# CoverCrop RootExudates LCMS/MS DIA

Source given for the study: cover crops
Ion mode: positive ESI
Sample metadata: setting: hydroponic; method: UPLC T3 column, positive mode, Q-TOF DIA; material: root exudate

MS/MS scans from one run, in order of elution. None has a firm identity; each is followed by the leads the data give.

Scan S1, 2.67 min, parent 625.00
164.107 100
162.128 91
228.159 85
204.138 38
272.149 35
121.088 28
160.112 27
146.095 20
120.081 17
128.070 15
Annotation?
Reads as inorganic or metal-containing ion. This scan alone may not settle the call. Confidence 0.78.

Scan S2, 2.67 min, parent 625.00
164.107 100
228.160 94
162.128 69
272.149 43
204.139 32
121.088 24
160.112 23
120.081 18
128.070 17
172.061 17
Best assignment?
Reads as inorganic or metal-containing ion. This scan alone may not settle the call. Confidence 0.78.

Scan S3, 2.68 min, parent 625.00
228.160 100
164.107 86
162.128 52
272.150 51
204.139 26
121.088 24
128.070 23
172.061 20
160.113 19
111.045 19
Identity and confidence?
Reads as inorganic or metal-containing ion. This scan alone may not settle the call. Confidence 0.78.

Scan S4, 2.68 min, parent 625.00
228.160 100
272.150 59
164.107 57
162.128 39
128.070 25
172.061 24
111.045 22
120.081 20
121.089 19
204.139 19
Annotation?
Reads as inorganic or metal-containing ion. This scan alone may not settle the call. Confidence 0.78.

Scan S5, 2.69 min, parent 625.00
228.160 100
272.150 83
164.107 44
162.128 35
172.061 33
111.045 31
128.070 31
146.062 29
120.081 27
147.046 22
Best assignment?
Reads as inorganic or metal-containing ion. This scan alone may not settle the call. Confidence 0.78.

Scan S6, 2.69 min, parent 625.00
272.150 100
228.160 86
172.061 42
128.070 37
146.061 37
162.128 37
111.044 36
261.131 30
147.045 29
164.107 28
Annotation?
Reads as inorganic or metal-containing ion. This scan alone may not settle the call. Confidence 0.78.

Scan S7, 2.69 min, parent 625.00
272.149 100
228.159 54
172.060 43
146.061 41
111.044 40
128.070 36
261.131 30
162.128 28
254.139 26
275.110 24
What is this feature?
Reads as inorganic or metal-containing ion. This scan alone may not settle the call. Confidence 0.78.

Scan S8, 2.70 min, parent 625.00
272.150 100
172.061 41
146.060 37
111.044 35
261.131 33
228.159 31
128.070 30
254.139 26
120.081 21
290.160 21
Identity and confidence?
Reads as inorganic or metal-containing ion. This scan alone may not settle the call. Confidence 0.78.
